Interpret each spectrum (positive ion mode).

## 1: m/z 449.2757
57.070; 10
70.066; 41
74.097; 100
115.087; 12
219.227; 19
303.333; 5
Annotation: By mass alone: 115.087 C5H11N2O+, 74.097 C4H12N+, 70.066 C4H8N+, 57.070 C4H9+. Possible markers: 70.066 (proline immonium). Ranked ion formulas (unconfirmed): C23H37N4O5+ (score 0.27, explains 67%). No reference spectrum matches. It comes off at 3.1 min.

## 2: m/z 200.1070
57.070; 5 (C4H9+)
74.097; 25
75.100; 7
80.050; 12 (C5H6N+)
82.002; 4
86.096; 4
100.076; 5 (C5H10NO+)
110.870; 4
121.065; 25 (C8H9O+)
129.070; 8 (C10H9+)
133.065; 5 (C9H9O+)
155.162; 9
171.103; 6
172.111; 29 (C12H14N+)
176.981; 5
194.944; 19
200.107; 100 (precursor)
Annotation: Ion formula probably C13H14NO+. (p = 0.51). It comes off at 3.1 min.

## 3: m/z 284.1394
121.064; 10 (C8H9O+)
130.065; 30 (C9H8N+)
136.099; 63 (C8H12N2+•)
137.107; 56 (C8H13N2+)
147.044; 6 (C9H7O2+)
223.815; 13
223.838; 14
238.133; 13
248.117; 7
249.125; 12
266.129; 100 (C16H16N3O+)
284.138; 11 (precursor)
Annotation: Likely formula C16H17N3O2 ([M+H]+, ion C16H18N3O2+). (p = 0.75). It comes off at 3.1 min.
Ranked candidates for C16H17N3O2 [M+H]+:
  Cc1nc(C)c(CC2(O)C(=O)Nc3ccccc32)nc1C (in silico), p=0.19
  something else, p=0.81

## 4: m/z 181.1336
55.018; 3 (C3H3O+)
82.065; 10 (C5H8N+)
92.902; 4
95.086; 3 (C7H11+)
97.076; 9 (C5H9N2+)
111.055; 4 (C5H7N2O+)
111.080; 3 (C7H11O+)
111.092; 5 (C6H11N2+)
115.971; 4
116.966; 5
121.101; 4 (C9H13+)
125.071; 8 (C6H9N2O+)
138.128; 36 (C9H16N+)
139.086; 7 (C7H11N2O+)
139.982; 7
152.094; 19 (C8H12N2O+•)
153.102; 4 (C8H13N2O+)
153.138; 21 (C9H17N2+)
157.993; 4
166.109; 7
181.134; 100 (precursor)
Annotation: Ion formula probably C10H17N2O+. (p = 0.85). It comes off at 3.1 min.

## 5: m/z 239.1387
51.935; 5
82.065; 6 (C5H8N+)
84.081; 7 (C5H10N+)
89.060; 5
95.086; 5 (C7H11+)
110.060; 32 (C6H8NO+)
122.096; 10 (C8H12N+)
130.086; 6 (C6H12NO2+)
150.128; 100 (C10H16N+)
165.139; 12 (C10H17N2+)
194.118; 5 (C11H16NO2+)
211.143; 22
224.865; 15
Annotation: Ion formula probably C12H19N2O3+. (p = 0.80). It comes off at 3.2 min.

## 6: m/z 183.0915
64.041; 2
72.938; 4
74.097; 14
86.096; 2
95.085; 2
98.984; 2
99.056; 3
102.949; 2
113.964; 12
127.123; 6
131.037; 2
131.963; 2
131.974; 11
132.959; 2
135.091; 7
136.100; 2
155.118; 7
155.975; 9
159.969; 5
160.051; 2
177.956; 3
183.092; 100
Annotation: By mass alone: 95.085 C7H11+, 74.097 C4H12N+. No formula scored well. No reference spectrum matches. It comes off at 3.2 min.

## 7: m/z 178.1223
51.078; 4
57.034; 4 (C3H5O+)
88.022; 29
91.072; 4
105.070; 100 (C8H9+)
119.050; 7 (C8H7O+)
121.156; 4
122.097; 36 (C8H12N+)
178.123; 12 (precursor)
Annotation: Likely N-Phenethylpropionamide, CCC(=O)NCCc1ccccc1 (C11H15NO, [M+H]+). (p = 0.76). It comes off at 3.2 min.
Ranked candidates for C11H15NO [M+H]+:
  N-Phenethylpropionamide, CCC(=O)NCCc1ccccc1, p=0.76
  something else, p=0.24

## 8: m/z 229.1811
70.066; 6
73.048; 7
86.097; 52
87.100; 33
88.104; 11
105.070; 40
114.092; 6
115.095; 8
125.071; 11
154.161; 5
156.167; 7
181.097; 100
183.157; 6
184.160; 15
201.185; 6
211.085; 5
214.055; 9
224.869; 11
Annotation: Precursor loses CH3NO to 184.160. No formula scored well. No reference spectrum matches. It comes off at 3.2 min.

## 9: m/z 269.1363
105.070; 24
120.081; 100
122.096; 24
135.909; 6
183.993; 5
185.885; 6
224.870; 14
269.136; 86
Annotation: By mass alone: 122.096 C8H12N+, 120.081 C8H10N+, 105.070 C8H9+. Possible markers: 120.081 (phenylalanine immonium). No formula scored well. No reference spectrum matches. It comes off at 3.2 min.

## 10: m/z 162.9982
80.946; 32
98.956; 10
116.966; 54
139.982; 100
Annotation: Reads as inorganic or metal-containing ion. (p = 0.80). It comes off at 3.3 min.

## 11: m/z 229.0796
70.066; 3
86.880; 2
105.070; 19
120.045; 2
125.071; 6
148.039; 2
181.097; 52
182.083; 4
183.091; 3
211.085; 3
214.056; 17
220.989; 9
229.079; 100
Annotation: Ion formula probably C13H13N2S+. The call may need more than this one scan. It comes off at 3.3 min.

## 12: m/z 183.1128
72.045; 14 (C3H6NO+)
74.097; 27 (C4H12N+)
84.081; 8 (C5H10N+)
86.097; 9 (C5H12N+)
91.055; 13 (C7H7+)
96.081; 3 (C6H10N+)
98.097; 4 (C6H12N+)
99.056; 4 (C4H7N2O+)
110.097; 4 (C7H12N+)
113.071; 9 (C5H9N2O+)
113.964; 16
114.091; 15 (C6H12NO+)
127.123; 26 (C7H15N2+)
131.974; 8
132.959; 6
140.059; 5 (C6H8N2O2+•)
141.066; 6 (C6H9N2O2+)
155.118; 35 (C8H15N2O+)
155.975; 9
159.969; 6
177.957; 5
183.113; 100 (precursor)
Annotation: Ion formula probably C9H15N2O2+. The call may need more than this one scan. (p = 0.82). It comes off at 3.3 min.
Ranked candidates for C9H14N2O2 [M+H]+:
  Cyclo(dehydroala-Leu), C=C1NC(=O)C(CC(C)C)NC1=O, p=0.16
  Cyclo-(dehydroAla-Ile), C=C1NC(=O)C(C(C)CC)NC1=O, p=0.03
  something else, p=0.81

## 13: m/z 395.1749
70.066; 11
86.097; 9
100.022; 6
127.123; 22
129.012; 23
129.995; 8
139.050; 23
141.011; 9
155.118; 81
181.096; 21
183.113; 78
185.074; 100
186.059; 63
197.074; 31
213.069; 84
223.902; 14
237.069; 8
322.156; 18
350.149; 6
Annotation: By mass alone: 155.118 C8H15N2O+, 139.050 C6H7N2O2+, 127.123 C7H15N2+, 86.097 C5H12N+, 70.066 C4H8N+. Ranked ion formulas (unconfirmed): C18H27N4O4S+ (score 0.09, explains 79%). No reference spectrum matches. It comes off at 3.3 min.

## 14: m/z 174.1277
57.034; 5
69.078; 2
89.037; 2
118.065; 8 (C8H8N+)
129.070; 9 (C10H9+)
130.065; 2 (C9H8N+)
131.074; 4 (C9H9N+•)
131.086; 6 (C10H11+)
132.081; 29 (C9H10N+)
144.081; 5 (C10H10N+)
145.088; 5 (C10H11N+•)
146.081; 3
146.095; 5
157.064; 2
159.104; 7 (C11H13N+•)
167.177; 2
169.034; 3
174.128; 100 (precursor)
Annotation: [M+H]+ of C12H15N; a weak lead is 2,2,4-Trimethyl-1,2-dihydroquinoline, CC1=CC(C)(C)Nc2ccccc21 or something close to it. (p = 0.68). It comes off at 3.3 min.
Ranked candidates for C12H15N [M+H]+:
  2,2,4-Trimethyl-1,2-dihydroquinoline, CC1=CC(C)(C)Nc2ccccc21, p=0.38
  something else, p=0.62

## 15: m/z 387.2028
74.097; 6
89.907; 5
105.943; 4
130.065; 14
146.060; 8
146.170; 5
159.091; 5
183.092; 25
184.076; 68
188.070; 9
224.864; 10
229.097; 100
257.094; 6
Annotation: Ranked ion formulas (unconfirmed): C20H27N4O4+ (score 0.69, explains 71%). Top candidate: [M+H]+ of C20H26N4O4. Assuming C20H27N4O4+: main product ions: 229.097 C13H13N2O2+, 188.070 C11H10NO2+, 184.076 C12H10NO+, 183.092 C12H11N2+, 146.060 C9H8NO+, 130.065 C9H8N+, 74.097 C4H12N+. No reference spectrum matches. It comes off at 3.3 min.

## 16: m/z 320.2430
57.071; 14 (C4H9+)
74.097; 100 (C4H12N+)
91.122; 5
176.092; 5 (C7H14NO4+)
187.057; 6
217.116; 6
223.003; 17
223.025; 5
295.046; 6
Annotation: Ion formula probably C16H34NO5+. (p = 0.74). It comes off at 3.3 min.

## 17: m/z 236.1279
71.050; 4
86.097; 10 (C5H12N+)
120.081; 100 (C8H10N+)
126.128; 6
166.086; 30 (C9H12NO2+)
169.201; 4
213.011; 10
224.848; 4
224.869; 9
Annotation: Tentatively Phe-C4:0, CCCC(=O)NC(Cc1ccccc1)C(=O)O (C13H17NO3, [M+H]+). (p = 0.52). It comes off at 3.3 min.
Ranked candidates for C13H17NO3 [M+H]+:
  Phe-C4:0, CCCC(=O)NC(Cc1ccccc1)C(=O)O, p=0.52
  2-(2-methylpropanoylamino)-3-phenylpropanoic acid, CC(C)C(=O)NC(Cc1ccccc1)C(=O)O, p=0.18
  something else, p=0.30

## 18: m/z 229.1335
70.066; 2 (C4H8N+)
107.049; 16 (C7H7O+)
122.084; 34 (C7H10N2+•)
123.092; 20 (C7H11N2+)
125.071; 2 (C6H9N2O+)
135.091; 3 (C8H11N2+)
181.097; 17
211.086; 2
221.170; 2
221.195; 1
229.133; 100 (precursor)
Annotation: Likely formula C14H16N2O ([M+H]+, ion C14H17N2O+). (p = 0.89). It comes off at 3.4 min.
Ranked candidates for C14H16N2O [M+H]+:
  2-(3,6-dimethylpyrazin-2-yl)-1-phenylethanol, Cc1cnc(C)c(CC(O)c2ccccc2)n1, p=0.11
  something else, p=0.89

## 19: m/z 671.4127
70.066; 100 (C4H8N+)
72.081; 10 (C4H10N+)
98.060; 9 (C5H8NO+)
120.081; 33 (C8H10N+)
126.055; 17 (C6H8NO2+)
167.118; 5 (C9H15N2O+)
171.149; 6 (C9H19N2O+)
195.113; 8 (C10H15N2O2+)
199.145; 4
217.134; 30 (C13H17N2O+)
219.797; 7
219.824; 9
245.129; 20 (C14H17N2O2+)
263.138; 6
279.170; 18 (C15H23N2O3+)
342.182; 8 (C19H24N3O3+)
360.192; 7 (C19H26N3O4+)
376.223; 21 (C20H30N3O4+)
473.276; 88 (C25H37N4O5+)
Annotation: [M+H]+ of C35H54N6O7; a weak lead is CC(C)CC(NC(=O)C(Cc1ccccc1)NC(=O)C1CCCN1C(=O)C1CCCN1C(=O)C(NC(=O)C(N)C(C)C)C(C)C)C(=O)O or something close to it. Likely class: Polypeptides. (p = 0.61). It comes off at 3.4 min.
Ranked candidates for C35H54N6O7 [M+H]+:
  CC(C)CC(NC(=O)C(Cc1ccccc1)NC(=O)C1CCCN1C(=O)C1CCCN1C(=O)C(NC(=O)C(N)C(C)C)C(C)C)C(=O)O, p=0.61
  CCC(C)C(NC(=O)C(Cc1ccccc1)NC(=O)C1CCCN1C(=O)C1CCCN1C(=O)C(NC(=O)C(N)C(C)C)C(C)C)C(=O)O (in silico), p=0.04
  something else, p=0.35

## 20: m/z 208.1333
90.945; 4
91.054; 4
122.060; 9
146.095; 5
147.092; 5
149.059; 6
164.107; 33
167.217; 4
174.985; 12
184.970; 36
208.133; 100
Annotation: Ion formula probably C12H18NO2+. It comes off at 3.4 min.

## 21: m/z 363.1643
69.034; 100 (C4H5O+)
87.045; 40 (C4H7O2+)
98.983; 4
105.055; 9 (C4H9O3+)
122.846; 4
155.071; 9 (C8H11O3+)
178.231; 5
219.247; 34
235.143; 4
281.048; 4
289.944; 4
303.334; 6
Annotation: Tentatively CC(O)CC(=O)OC(C)CC(=O)OC(C)CC(=O)OC(C)CC(=O)O (C16H26O9, [M+H]+). Likely class: Carboxylic acids and derivatives. (p = 0.53). It comes off at 3.4 min.
Ranked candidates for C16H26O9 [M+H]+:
  CC(O)CC(=O)OC(C)CC(=O)OC(C)CC(=O)OC(C)CC(=O)O, p=0.53
  something else, p=0.47

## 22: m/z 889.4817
70.066; 100 (C4H8N+)
72.081; 8 (C4H10N+)
120.081; 5 (C8H10N+)
120.146; 3
127.086; 11 (C6H11N2O+)
136.076; 19 (C8H10NO+)
155.082; 30 (C7H11N2O2+)
217.133; 25 (C13H17N2O+)
229.155; 78 (C11H21N2O3+)
235.143; 14 (C11H17N5O+•)
245.128; 12 (C14H17N2O2+)
252.134; 5 (C12H18N3O3+)
263.138; 9
270.145; 6 (C12H20N3O4+)
286.177; 22 (C13H24N3O4+)
337.219; 4 (C12H29N6O5+)
360.189; 6 (C14H26N5O6+)
383.229; 70
399.200; 4
530.296; 5
627.346; 6
Annotation: [M+H]+ of C46H64N8O10; a weak lead is CCC(C)C(NC(=O)C1CCCN1C(=O)CNC(=O)C1CCCN1C(=O)C(Cc1ccccc1)NC(=O)C1CCCN1C(=O)C(Cc1ccc(O)cc1)NC(=O)C(N)C(C)C)C(=O)O or something close to it. (p = 0.52). It comes off at 3.5 min.
Ranked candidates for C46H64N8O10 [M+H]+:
  CCC(C)C(NC(=O)C1CCCN1C(=O)CNC(=O)C1CCCN1C(=O)C(Cc1ccccc1)NC(=O)C1CCCN1C(=O)C(Cc1ccc(O)cc1)NC(=O)C(N)C(C)C)C(=O)O, p=0.23
  CCC(C)C(NC(=O)C1CCCN1C(=O)CNC(=O)C1CCCN1C(=O)C(Cc1ccccc1)NC(=O)C1CCCN1C(=O)C(NC(=O)C(N)Cc1ccc(O)cc1)C(C)C)C(=O)O (in silico), p=0.03
  something else, p=0.74

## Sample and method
Source: Escherichia coli
Mass spectrometer: Q Exactive HF
Preparation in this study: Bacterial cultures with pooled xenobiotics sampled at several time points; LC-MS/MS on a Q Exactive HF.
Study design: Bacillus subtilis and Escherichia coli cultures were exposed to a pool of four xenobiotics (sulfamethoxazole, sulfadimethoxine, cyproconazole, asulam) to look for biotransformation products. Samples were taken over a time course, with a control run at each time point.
This injection: time: time point 2; method: Q Exactive HF
Title: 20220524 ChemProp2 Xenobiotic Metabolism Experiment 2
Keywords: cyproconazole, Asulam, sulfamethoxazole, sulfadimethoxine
